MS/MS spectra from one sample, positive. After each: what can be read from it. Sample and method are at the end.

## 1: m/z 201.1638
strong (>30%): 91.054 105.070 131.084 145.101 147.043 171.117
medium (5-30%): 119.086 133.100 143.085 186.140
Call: Composition C15H21+; not identified further. tR 264 s.
Annotated peaks: 186.140 C14H18+•; 171.117 C13H15+ (C2H6 lost); 145.101 C11H13+ (C4H8 lost); 143.085 C11H11+ (C4H10 lost); 133.100 C10H13+ (C5H8 lost); 131.084 C10H11+ (C5H10 lost); 119.086 C9H11+ (C6H10 lost); 105.070 C8H9+ (C7H12 lost); 91.054 C7H7+

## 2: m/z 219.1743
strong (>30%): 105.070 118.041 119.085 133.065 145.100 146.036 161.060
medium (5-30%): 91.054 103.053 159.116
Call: Composition C15H23O+; not identified further. tR 268 s.
Annotated peaks: 159.116 C12H15+ (C3H8O lost); 145.100 C11H13+ (C4H10O lost); 133.065 C9H9O+ (C6H14 lost); 119.085 C9H11+; 105.070 C8H9+; 91.054 C7H7+

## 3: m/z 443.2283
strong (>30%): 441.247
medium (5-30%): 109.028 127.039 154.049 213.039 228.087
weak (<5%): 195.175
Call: Composition C22H35O9+; not identified further. This ion alone may not settle the call. Some main peaks are unassigned, so the spectrum may be mixed. tR 269 s.

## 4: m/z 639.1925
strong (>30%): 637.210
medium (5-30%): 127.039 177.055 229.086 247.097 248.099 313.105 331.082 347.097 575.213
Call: Best ion formula, uncertain: C29H35O16+. tR 271 s.

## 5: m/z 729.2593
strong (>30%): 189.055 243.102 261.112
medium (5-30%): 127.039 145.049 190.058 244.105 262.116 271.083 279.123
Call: Low-mass fragments fit 145.049 C6H9O4+, 127.039 C6H7O3+. Formula candidates: C27H46N4O17P+ (score 0.33, explains 100%). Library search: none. tR 271 s.

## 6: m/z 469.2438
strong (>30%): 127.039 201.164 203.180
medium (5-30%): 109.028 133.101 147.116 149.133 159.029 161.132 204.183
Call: Composition C24H37O9+; not identified further. tR 276 s.
Annotated peaks: 201.164 C15H21+; 161.132 C12H17+; 159.029 C6H7O5+; 149.133 C11H17+; 147.116 C11H15+; 133.101 C10H13+; 127.039 C6H7O3+; 109.028 C6H5O2+

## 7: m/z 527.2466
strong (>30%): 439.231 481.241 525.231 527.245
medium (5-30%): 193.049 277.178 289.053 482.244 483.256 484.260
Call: Likely formula C24H40O11 ([M+Na]+, ion C24H40NaO11+). tR 276 s.
Annotated peaks: 527.245 C24H40NaO11+ (precursor); 483.256 C23H40NaO9+ (CO2 lost); 481.241 C23H38NaO9+ (CH2O2 lost); 289.053 C9H14NaO9+; 277.178 C17H25O3+; 193.049 C10H9O4+

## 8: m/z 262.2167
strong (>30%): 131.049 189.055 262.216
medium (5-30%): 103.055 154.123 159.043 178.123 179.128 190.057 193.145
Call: Best ion formula, uncertain: C17H28NO+. tR 282 s.
Annotated peaks: 262.216 C17H28NO+ (precursor); 193.145 C12H19NO+•; 178.123 C11H16NO+ (C6H12 lost); 154.123 C9H16NO+; 131.049 C9H7O+; 103.055 C8H7+
Chance of each structure for C17H27NO [M+H]+: Amixetrine, CC(C)CCOC(CN1CCCC1)c1ccccc1 (7%); Cryptophorine, CCC=CC=CC=CC=CC1CCC(O)C(C)N1C (3%); other (90%)

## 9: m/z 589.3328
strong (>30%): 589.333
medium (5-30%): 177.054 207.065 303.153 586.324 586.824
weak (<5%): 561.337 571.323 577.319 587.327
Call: Best ion formula, uncertain: C27H46N6NaO7+. tR 285 s.
Annotated peaks: 571.323 C27H44N6NaO6+ (H2O lost); 561.337 C26H46N6NaO6+ (CO lost); 177.054 C10H9O3+

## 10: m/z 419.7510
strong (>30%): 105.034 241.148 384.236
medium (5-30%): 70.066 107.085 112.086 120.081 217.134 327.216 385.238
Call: Low-mass fragments fit 120.081 C8H10N+, 112.086 C5H10N3+, 107.085 C8H11+, 70.066 C4H8N+. Possible markers: 120.081 (phenylalanine immonium), 70.066 (proline immonium). No confident formula. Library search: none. tR 286 s.

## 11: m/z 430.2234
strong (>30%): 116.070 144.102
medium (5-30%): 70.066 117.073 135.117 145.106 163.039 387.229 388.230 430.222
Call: Likely formula C24H31NO6 ([M+H]+, ion C24H32NO6+). Class: Carboxylic acids and derivatives. tR 287 s.
Annotated peaks: 430.222 C24H32NO6+ (precursor); 163.039 C9H7O3+; 144.102 C7H14NO2+; 135.117 C10H15+; 116.070 C5H10NO2+; 70.066 C4H8N+

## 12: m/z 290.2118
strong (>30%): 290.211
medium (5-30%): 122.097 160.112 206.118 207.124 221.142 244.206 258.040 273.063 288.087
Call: Best ion formula, uncertain: C18H28NO2+. tR 287 s.
Annotated peaks: 290.211 C18H28NO2+ (precursor); 244.206 C17H26N+ (CH2O2 lost); 207.124 C12H17NO2+•; 206.118 C12H16NO2+ (C6H12 lost); 160.112 C11H14N+; 122.097 C8H12N+

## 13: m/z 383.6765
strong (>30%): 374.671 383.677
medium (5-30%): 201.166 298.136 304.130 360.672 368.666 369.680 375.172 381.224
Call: No confident formula. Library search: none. tR 290 s.

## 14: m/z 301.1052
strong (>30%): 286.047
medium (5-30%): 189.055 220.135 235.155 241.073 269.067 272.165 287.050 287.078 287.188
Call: Composition C15H18NaO5+; not identified further. This scan alone may not settle the call. Some main peaks are unassigned, so the spectrum may be mixed. tR 292 s.

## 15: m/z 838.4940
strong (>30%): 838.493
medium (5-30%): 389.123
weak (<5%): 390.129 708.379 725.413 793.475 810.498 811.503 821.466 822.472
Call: Neutral losses: NH3 to 821.466, CO to 810.498. No confident formula. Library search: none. tR 292 s.

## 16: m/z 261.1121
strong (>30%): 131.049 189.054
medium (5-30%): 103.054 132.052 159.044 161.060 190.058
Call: Tentatively Isomeranzin, COc1ccc2ccc(=O)oc2c1CC(=O)C(C)C or a related isomer (C15H16O4, [M+H]+). tR 293 s.
Annotated peaks: 189.054 C11H9O3+ (C4H8O lost); 161.060 C10H9O2+; 159.044 C10H7O2+; 131.049 C9H7O+; 103.054 C8H7+
Chance of each structure: Meranzin, COc1ccc2ccc(=O)oc2c1CC(O)C(C)(C)O as [M+H-H2O]+ (13%); Isomeranzin, COc1ccc2ccc(=O)oc2c1CC(=O)C(C)C as [M+H]+ (9%); Meranzin, COc1ccc2ccc(=O)oc2c1CC1OC1(C)C as [M+H]+ (8%); other (70%)

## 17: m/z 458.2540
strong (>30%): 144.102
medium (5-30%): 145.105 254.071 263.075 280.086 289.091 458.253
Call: Best ion formula, uncertain: C26H36NO6+. tR 293 s.
Annotated peaks: 458.253 C26H36NO6+ (precursor); 144.102 C7H14NO2+

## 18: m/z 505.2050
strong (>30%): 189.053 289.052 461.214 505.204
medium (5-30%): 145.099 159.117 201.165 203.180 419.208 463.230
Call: Best ion formula, uncertain: C24H34NaO10+. Class: Prenol lipids. tR 302 s.
Annotated peaks: 505.204 C24H34NaO10+ (precursor); 461.214 C23H34NaO8+ (CO2 lost); 289.052 C9H14NaO9+; 203.180 C15H23+; 159.117 C12H15+

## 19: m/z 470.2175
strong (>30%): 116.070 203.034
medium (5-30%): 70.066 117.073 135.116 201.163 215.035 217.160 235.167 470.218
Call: Best ion formula, uncertain: C26H32NO7+. tR 302 s.
Annotated peaks: 470.218 C26H32NO7+ (precursor); 203.034 C11H7O4+; 201.163 C15H21+; 135.116 C10H15+; 116.070 C5H10NO2+; 70.066 C4H8N+

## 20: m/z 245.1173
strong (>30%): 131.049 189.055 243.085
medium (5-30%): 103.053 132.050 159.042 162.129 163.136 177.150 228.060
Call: [M+H]+ of C15H16O3; probably Osthole, COc1ccc2ccc(=O)oc2c1CC=C(C)C or a near isomer. Class: Coumarins and derivatives. tR 305 s.
Annotated peaks: 189.055 C11H9O3+ (C4H8 lost); 131.049 C9H7O+
Chance of each structure: Osthole, COc1ccc2ccc(=O)oc2c1CC=C(C)C as [M+H]+ (39%); 7-methoxy-8-(3-methylbut-3-enyl)chromen-2-one, C=C(C)CCc1c(OC)ccc2ccc(=O)oc12 as [M+H]+ (7%); COc1ccc2ccc(=O)oc2c1CC(O)C(C)C as [M+H-H2O]+ (in silico) (3%); other (51%)

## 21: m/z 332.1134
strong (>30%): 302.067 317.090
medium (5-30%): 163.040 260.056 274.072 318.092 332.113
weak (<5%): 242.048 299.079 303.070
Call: Composition C17H18NO6+; not identified further. This scan alone may not settle the call. tR 309 s.
Annotated peaks: 332.113 C17H18NO6+ (precursor); 317.090 C16H15NO6+•; 302.067 C15H12NO6+ (C2H6 lost)

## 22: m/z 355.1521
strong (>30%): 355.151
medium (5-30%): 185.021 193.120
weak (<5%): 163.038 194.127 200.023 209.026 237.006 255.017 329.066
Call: [M+Na]+ of C19H24O5; best candidate, uncertain: Marmin, CC(=CCOc1ccc2ccc(=O)oc2c1)CCC(O)C(C)(C)O. tR 311 s.
Annotated peaks: 355.151 C19H24NaO5+ (precursor); 193.120 C10H18NaO2+; 185.021 C9H6NaO3+; 163.038 C9H7O3+
Chance of each structure for C19H24O5 [M+Na]+: Marmin, CC(=CCOc1ccc2ccc(=O)oc2c1)CCC(O)C(C)(C)O (65%); other (35%)

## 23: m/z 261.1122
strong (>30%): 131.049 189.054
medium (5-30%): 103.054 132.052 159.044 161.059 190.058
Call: Tentatively Isomeranzin, COc1ccc2ccc(=O)oc2c1CC(=O)C(C)C or a related isomer (C15H16O4, [M+H]+). tR 317 s.
Annotated peaks: 189.054 C11H9O3+ (C4H8O lost); 161.059 C10H9O2+; 159.044 C10H7O2+; 131.049 C9H7O+; 103.054 C8H7+
Chance of each structure: Meranzin, COc1ccc2ccc(=O)oc2c1CC(O)C(C)(C)O as [M+H-H2O]+ (13%); Isomeranzin, COc1ccc2ccc(=O)oc2c1CC(=O)C(C)C as [M+H]+ (9%); Meranzin, COc1ccc2ccc(=O)oc2c1CC1OC1(C)C as [M+H]+ (8%); other (70%)

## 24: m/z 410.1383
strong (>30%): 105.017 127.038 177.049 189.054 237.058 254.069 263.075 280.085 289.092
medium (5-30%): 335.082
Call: No confident formula. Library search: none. tR 317 s.

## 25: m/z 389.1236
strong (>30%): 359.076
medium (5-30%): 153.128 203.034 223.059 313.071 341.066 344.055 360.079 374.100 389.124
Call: [M+H]+ of C20H20O8; probably 5-Demethylnobiletin, COc1ccc(-c2cc(=O)c3c(O)c(OC)c(OC)c(OC)c3o2)cc1OC or a near isomer. Class: Flavonoids. tR 319 s.
Annotated peaks: 389.124 C20H21O8+ (precursor); 374.100 C19H18O8+•; 359.076 C18H15O8+ (C2H6 lost); 341.066 C18H13O7+ (C2H8O lost); 313.071 C17H13O6+ (C3H8O2 lost); 223.059 C11H11O5+; 203.034 C11H7O4+

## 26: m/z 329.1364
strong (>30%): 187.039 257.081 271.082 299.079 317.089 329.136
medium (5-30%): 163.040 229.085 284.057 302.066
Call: Best ion formula, uncertain: C17H22NaO5+. This ion alone may not settle the call. Some main peaks are unassigned, so the spectrum may be mixed. tR 324 s.

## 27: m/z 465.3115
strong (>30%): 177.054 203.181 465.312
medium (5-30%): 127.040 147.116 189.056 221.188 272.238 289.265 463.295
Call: Low-mass fragments fit 147.116 C11H15+. No confident formula. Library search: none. tR 325 s.

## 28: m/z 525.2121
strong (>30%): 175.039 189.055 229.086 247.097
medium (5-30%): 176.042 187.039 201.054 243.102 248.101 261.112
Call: Likely formula C29H32O9 ([M+H]+, ion C29H33O9+). tR 328 s.
Annotated peaks: 261.112 C15H17O4+; 247.097 C14H15O4+; 243.102 C15H15O3+; 229.086 C14H13O3+; 201.054 C12H9O3+; 189.055 C11H9O3+; 187.039 C11H7O3+; 175.039 C10H7O3+
Chance of each structure for C29H32O9 [M+H]+: COc1ccc2ccc(=O)oc2c1CC(OC(Cc1c(O)ccc2ccc(=O)oc12)C(C)(C)O)C(C)(C)O (in silico) (16%); other (84%)

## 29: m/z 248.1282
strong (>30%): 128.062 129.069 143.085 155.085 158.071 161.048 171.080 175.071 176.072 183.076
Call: Likely formula C14H17NO3 ([M+H]+, ion C14H18NO3+). tR 328 s.

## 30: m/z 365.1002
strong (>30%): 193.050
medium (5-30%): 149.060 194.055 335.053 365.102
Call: [M+Na]+ of C19H18O6; probably 6-Demethoxytangeretin, COc1ccc(-c2cc(=O)c3c(OC)cc(OC)c(OC)c3o2)cc1 or a near isomer. Class: Flavonoids. This ion alone may not settle the call. tR 331 s.
Annotated peaks: 365.102 C19H18NaO6+ (precursor); 335.053 C17H12NaO6+ (C2H6 lost); 193.050 C10H9O4+; 149.060 C9H9O2+

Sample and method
Source given for the study: food metagenome
MS platform: maXis
Extract: ethanol
Method: dilution 1x
Data set: GFOP - Food - Plate16 fruit/veg
Tags: Global FoodOmics, GFOP, food, fruit, vegetable, metabolome
